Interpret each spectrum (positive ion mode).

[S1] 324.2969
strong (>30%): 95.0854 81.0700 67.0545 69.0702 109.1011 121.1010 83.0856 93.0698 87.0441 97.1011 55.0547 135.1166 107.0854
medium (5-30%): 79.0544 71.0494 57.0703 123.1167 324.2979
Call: Fragments with one fitting formula: 123.1167 C9H15+, 121.1010 C9H13+, 109.1011 C8H13+, 107.0854 C8H11+, 97.1011 C7H13+, 95.0854 C7H11+, 93.0698 C7H9+, 87.0441 C4H7O2+, 83.0856 C6H11+, 81.0700 C6H9+, 79.0544 C6H7+, 71.0494 C4H7O+, 69.0702 C5H9+, 67.0545 C5H7+, 57.0703 C4H9+, 55.0547 C4H7+. Formula: undetermined. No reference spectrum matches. RT = 7.2 min

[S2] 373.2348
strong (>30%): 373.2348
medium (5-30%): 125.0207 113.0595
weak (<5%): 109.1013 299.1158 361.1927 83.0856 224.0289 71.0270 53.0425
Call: Ion formula probably C21H34NaO4+. Estimated probability 0.74. RT = 7.2 min.
Fragment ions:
- m/z 83.0856 C6H11+
- m/z 109.1013 C8H13+
- m/z 113.0595 C6H9O2+
- m/z 125.0207 C4H6NaO3+
- m/z 373.2348 C21H34NaO4+ (precursor)

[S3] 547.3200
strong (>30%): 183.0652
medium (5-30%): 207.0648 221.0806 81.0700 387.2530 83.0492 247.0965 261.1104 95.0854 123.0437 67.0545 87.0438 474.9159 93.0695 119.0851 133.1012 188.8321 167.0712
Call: Fragments with one fitting formula: 133.1012 C10H13+, 123.0437 C7H7O2+, 119.0851 C9H11+, 95.0854 C7H11+, 93.0695 C7H9+, 87.0438 C4H7O2+, 83.0492 C5H7O+, 81.0700 C6H9+, 67.0545 C5H7+. Formula: undetermined. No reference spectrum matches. RT = 7.3 min

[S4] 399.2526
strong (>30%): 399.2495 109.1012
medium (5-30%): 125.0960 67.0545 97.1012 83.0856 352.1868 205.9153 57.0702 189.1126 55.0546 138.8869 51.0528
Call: Ranked ion formulas (unconfirmed): C25H35O4+, score 0.88. Under C25H35O4+: fragments: 189.1126 C9H17O4+, 125.0960 C8H13O+, 109.1012 C8H13+, 97.1012 C7H13+, 83.0856 C6H11+, 67.0545 C5H7+, 57.0702 C4H9+, 55.0546 C4H7+. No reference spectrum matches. RT = 7.4 min

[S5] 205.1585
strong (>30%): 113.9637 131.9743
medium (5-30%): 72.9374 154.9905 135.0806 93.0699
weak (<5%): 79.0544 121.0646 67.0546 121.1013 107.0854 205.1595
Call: The ion is C14H21O+. Much of the strong signal is not assigned to this ion. RT = 7.7 min

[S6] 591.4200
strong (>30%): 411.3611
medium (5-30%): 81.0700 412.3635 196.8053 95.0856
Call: Fragments with one fitting formula: 95.0856 C7H11+, 81.0700 C6H9+. Formula: undetermined. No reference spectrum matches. RT = 7.7 min

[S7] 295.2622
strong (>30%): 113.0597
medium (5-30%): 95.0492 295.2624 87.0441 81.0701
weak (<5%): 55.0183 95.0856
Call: Likely formula C19H34O2 ([M+H]+, ion C19H35O2+). Estimated probability 0.72. RT = 8.1 min.
Fragment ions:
- m/z 55.0183 C3H3O+
- m/z 81.0701 C6H9+
- m/z 87.0441 C4H7O2+
- m/z 95.0492 C6H7O+
- m/z 113.0597 C6H9O2+
- m/z 295.2624 C19H35O2+ (precursor)
Ranked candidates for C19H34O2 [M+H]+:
- tridecyl (2E,4E)-hexa-2,4-dienoate, CC=CC=CC(=O)OCCCCCCCCCCCCC: 0.19
- not listed: 0.81

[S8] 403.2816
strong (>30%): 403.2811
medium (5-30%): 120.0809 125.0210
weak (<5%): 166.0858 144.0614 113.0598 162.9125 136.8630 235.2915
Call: Fragments with one fitting formula: 120.0809 C8H10N+, 113.0598 C6H9O2+. Commonly read as 120.0809 (phenylalanine immonium), though other structures fit. Formula: undetermined. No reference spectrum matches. RT = 8.1 min

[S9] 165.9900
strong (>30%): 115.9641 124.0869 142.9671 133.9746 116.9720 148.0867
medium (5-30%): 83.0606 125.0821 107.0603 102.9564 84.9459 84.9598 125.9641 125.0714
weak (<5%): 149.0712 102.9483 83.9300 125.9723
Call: Formula: undetermined. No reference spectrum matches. RT = 8.2 min

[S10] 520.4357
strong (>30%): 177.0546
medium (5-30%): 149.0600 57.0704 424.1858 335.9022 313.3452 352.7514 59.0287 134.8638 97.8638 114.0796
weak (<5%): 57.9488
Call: The ion is C32H58NO4+. A better scan would help confirm this. Estimated probability 0.97. RT = 10.1 min.
Fragment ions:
- m/z 57.0704 C4H9+
- m/z 149.0600 C9H9O2+
- m/z 177.0546 C10H9O3+
- m/z 313.3452 C21H45O+
Ranked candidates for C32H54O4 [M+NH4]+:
- Docosyl trans-ferulate, CCCCCCCCCCCCCCCCCCCCCCOC(=O)C=Cc1ccc(O)c(OC)c1: 0.20
- not listed: 0.80

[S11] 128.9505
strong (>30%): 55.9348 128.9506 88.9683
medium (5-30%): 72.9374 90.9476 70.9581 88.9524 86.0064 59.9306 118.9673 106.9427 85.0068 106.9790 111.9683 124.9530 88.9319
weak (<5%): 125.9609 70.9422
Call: Reads as inorganic or metal-containing ion. Estimated probability 0.80. RT = 12.0 min

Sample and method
Source: Homo sapiens
Mass spectrometer: Q Exactive
Preparation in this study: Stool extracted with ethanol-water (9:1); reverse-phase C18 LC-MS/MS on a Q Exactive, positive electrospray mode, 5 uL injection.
Extract: ethanol-water (9:1)
Treatment: baseline (normal sleep)
Method: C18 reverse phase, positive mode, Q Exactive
Material: stool
Time: visit 2
Study: ONR Primary - Stool
